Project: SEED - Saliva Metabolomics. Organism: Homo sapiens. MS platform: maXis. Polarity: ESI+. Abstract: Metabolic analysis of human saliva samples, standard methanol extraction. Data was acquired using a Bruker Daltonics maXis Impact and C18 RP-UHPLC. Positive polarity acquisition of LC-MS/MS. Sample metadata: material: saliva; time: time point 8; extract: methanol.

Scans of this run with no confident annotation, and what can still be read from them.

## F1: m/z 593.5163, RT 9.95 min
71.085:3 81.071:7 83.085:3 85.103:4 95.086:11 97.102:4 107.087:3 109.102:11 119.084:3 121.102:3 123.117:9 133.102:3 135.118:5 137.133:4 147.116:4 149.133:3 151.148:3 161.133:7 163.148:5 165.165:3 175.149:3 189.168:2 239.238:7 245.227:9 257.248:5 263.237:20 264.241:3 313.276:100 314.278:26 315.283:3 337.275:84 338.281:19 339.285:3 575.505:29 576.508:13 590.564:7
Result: Ion formula probably C37H69O5+.
Peaks: 575.505 C37H67O4+ loss of H2O; 337.275 C21H37O3+; 313.276 C19H37O3+; 263.237 C18H31O+; 257.248 C16H33O2+; 245.227 C18H29+; 239.238 C16H31O+; 163.148 C12H19+; 161.133 C12H17+; 135.118 C10H15+; 123.117 C9H15+; 109.102 C8H13+; 97.102 C7H13+; 95.086 C7H11+; 81.071 C6H9+

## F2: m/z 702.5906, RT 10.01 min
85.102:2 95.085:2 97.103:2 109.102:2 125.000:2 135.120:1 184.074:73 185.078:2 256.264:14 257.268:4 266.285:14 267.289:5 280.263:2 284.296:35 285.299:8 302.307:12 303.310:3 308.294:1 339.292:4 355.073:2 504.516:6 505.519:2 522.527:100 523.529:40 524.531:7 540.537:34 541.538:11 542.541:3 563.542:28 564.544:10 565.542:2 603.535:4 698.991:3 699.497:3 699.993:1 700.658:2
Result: Losses from the precursor: C6H10O5 to 540.537, C6H12O6 to 522.527. Formula: undetermined. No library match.

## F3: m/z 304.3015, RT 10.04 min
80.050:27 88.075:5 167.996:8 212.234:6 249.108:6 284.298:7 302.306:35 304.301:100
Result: Ion formula probably C21H38N+.

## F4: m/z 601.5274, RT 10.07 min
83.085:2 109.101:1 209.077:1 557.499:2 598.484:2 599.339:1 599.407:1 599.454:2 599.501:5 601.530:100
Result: Likely inorganic or metal-containing ion. This scan alone may not settle the call. Confidence 0.76.

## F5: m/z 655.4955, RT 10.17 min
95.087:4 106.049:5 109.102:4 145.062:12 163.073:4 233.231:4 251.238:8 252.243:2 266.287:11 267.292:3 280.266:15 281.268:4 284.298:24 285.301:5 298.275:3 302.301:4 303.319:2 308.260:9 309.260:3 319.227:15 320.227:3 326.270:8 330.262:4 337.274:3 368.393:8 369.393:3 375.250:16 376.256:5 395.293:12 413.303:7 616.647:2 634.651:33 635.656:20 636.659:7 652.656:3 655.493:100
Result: Small ions: 106.049 C3H8NO3+, 95.087 C7H11+. Formula: undetermined. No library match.

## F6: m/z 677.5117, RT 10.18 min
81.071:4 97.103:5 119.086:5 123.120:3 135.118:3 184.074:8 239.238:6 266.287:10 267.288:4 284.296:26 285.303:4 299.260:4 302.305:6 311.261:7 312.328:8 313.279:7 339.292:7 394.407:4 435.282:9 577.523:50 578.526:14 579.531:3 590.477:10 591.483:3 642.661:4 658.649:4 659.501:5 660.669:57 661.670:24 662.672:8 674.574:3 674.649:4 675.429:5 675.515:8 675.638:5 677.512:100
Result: Ion C37H70N2NaO7+, likely [M+Na]+ of C37H70N2O7; structure open. Likely class: Carboxylic acids and derivatives. This scan alone may not settle the call. Confidence 0.91.
Possible structures for C37H70N2O7 [M+Na]+ (probability): CC(C)CCCCCCCCCCCC(=O)OC(CCCCCCCCCCCC(C)C)CC(=O)NCC(=O)NC(CO)C(=O)O (43%); NAGlySer 15:0/17:0, CCCCCCCCCCCCCCC(=O)OC(CCCCCCCC)CCCCCCCC(=O)NCC(=O)NC(CO)C(=O)O (6%); CCCC(C)CCCCCCCCCC(CC(=O)NCC(=O)NC(CO)C(=O)O)OC(=O)CCCCCCCCCCCC(C)C (4%); other (47%)
Peaks: 677.512 C37H70N2NaO7+ (precursor); 659.501 C37H68N2NaO6+ loss of H2O; 435.282 C22H40N2NaO5+; 394.407 C26H52NO+; 312.328 C20H42NO+; 311.261 C19H35O3+; 302.305 C18H40NO2+; 299.260 C18H35O3+; 284.296 C18H38NO+; 266.287 C18H36N+; 239.238 C16H31O+; 135.118 C10H15+; 119.086 C9H11+; 97.103 C7H13+; 81.071 C6H9+

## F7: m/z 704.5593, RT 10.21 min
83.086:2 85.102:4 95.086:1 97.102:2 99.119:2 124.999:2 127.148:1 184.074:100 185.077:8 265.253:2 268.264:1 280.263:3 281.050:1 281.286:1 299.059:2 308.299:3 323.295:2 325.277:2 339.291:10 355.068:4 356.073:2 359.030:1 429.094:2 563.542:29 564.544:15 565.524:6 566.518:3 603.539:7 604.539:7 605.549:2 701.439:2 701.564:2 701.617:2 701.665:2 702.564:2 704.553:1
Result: Ion formula probably C39H79NO7P+. Confidence 0.87.
Peaks: 603.539 C39H71O4+; 565.524 C36H69O4+; 563.542 C37H71O3+; 339.291 C21H39O3+; 184.074 C5H15NO4P+

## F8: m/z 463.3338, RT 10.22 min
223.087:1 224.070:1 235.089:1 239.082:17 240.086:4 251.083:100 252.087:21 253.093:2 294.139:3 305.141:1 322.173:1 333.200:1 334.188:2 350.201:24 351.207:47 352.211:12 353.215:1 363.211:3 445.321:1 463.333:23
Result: [M+H]+ of C30H42N2O2; a weak lead is 1,4-bis(octylamino)anthracene-9,10-dione, CCCCCCCCNc1ccc(NCCCCCCCC)c2c1C(=O)c1ccccc1C2=O or something close to it. Likely class: Anthracenes. Confidence 0.52.
Possible structures for C30H42N2O2 [M+H]+ (probability): 1,4-bis(octylamino)anthracene-9,10-dione, CCCCCCCCNc1ccc(NCCCCCCCC)c2c1C(=O)c1ccccc1C2=O (26%); 1,4-bis(2-ethylhexylamino)anthracene-9,10-dione, CCCCC(CC)CNc1ccc(NCC(CC)CCCC)c2c1C(=O)c1ccccc1C2=O (26%); other (48%)
Peaks: 463.333 C30H43N2O2+ (precursor); 351.207 C22H27N2O2+; 251.083 C15H11N2O2+; 239.082 C14H11N2O2+

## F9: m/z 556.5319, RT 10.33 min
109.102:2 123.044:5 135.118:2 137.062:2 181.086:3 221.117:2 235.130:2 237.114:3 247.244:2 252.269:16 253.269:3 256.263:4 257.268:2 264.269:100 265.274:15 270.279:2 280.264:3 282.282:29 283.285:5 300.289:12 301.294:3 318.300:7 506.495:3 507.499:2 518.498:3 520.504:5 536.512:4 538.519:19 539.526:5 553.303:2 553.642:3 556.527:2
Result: Tentatively the lipid Cer 34:0;O3 (C34H69NO4, [M+H]+). Confidence 0.59.
Peaks: 556.527 C34H70NO4+ (precursor); 538.519 C34H68NO3+ loss of H2O; 318.300 C18H40NO3+; 300.289 C18H38NO2+; 282.282 C18H36NO+; 264.269 C18H34N+; 252.269 C17H34N+; 123.044 C7H7O2+

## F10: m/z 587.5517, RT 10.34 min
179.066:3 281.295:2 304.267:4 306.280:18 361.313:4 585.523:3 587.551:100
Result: Formula candidates: C38H71N2O2+ 0.68. If right, neutral C38H70N2O2, [M+H]+. Assuming C38H71N2O2+: assigned ions: 361.313 C24H41O2+, 306.280 C20H36NO+, 304.267 C20H34NO+, 281.295 C18H37N2+. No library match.

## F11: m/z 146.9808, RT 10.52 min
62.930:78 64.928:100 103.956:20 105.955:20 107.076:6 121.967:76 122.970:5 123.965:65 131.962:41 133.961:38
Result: Likely inorganic or metal-containing ion. Confidence 0.80.

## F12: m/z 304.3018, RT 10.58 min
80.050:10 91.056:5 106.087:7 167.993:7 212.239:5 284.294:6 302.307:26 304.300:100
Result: Ion formula probably C21H38N+.

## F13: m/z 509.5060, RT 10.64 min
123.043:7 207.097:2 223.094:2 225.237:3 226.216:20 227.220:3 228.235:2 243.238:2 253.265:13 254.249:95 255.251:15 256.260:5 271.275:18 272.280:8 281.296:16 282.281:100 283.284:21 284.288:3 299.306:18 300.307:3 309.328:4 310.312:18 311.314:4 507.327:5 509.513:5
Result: [M+H]+ of C32H64N2O2; a weak lead is N-[2-(tetradecanoylamino)ethyl]hexadecanamide, CCCCCCCCCCCCCCCC(=O)NCCNC(=O)CCCCCCCCCCCCC or something close to it. Likely class: Fatty Acyls. Confidence 0.50.
Possible structures for C32H64N2O2 [M+H]+ (probability): N-[2-(tetradecanoylamino)ethyl]hexadecanamide, CCCCCCCCCCCCCCCC(=O)NCCNC(=O)CCCCCCCCCCCCC (50%); other (50%)
Peaks: 310.312 C20H40NO+; 299.306 C18H39N2O+; 282.281 C18H36NO+; 281.296 C18H37N2+; 271.275 C16H35N2O+; 254.249 C16H32NO+; 253.265 C16H33N2+; 226.216 C14H28NO+; 123.043 C7H7O2+

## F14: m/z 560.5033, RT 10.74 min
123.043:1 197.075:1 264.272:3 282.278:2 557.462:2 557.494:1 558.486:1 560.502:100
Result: Probably Cer 34:1;O2, C34H67NO3, as [M+Na]+. Another ion of the same compound would help confirm this. Confidence 0.73.
Peaks: 560.502 C34H67NNaO3+ (precursor); 282.278 C18H36NO+; 264.272 C18H34N+

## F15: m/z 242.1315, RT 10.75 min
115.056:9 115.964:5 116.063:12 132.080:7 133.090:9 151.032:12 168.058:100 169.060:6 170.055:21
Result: [M+H]+ of C13H20ClNO; best candidate, uncertain: threo-Dihydrobupropion, CC(NC(C)(C)C)C(O)c1cccc(Cl)c1. Likely class: Benzene and substituted derivatives. Confidence 0.54.
Possible structures for C13H20ClNO [M+H]+ (probability): threo-Dihydrobupropion, CC(NC(C)(C)C)C(O)c1cccc(Cl)c1 (54%); other (46%)
Peaks: 168.058 C9H11ClN+ loss of C4H10O; 132.080 C9H10N+; 115.056 C9H7+

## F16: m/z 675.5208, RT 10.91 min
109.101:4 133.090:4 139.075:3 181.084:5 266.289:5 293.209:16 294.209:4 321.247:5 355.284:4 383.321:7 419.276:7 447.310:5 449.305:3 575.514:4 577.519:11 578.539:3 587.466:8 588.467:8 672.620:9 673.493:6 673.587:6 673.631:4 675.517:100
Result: Ion formula probably C39H72NaO7+.
Peaks: 675.517 C39H72NaO7+ (precursor); 447.310 C25H44NaO5+; 419.276 C23H40NaO5+; 383.321 C23H43O4+; 321.247 C20H33O3+; 181.084 C8H14NaO3+
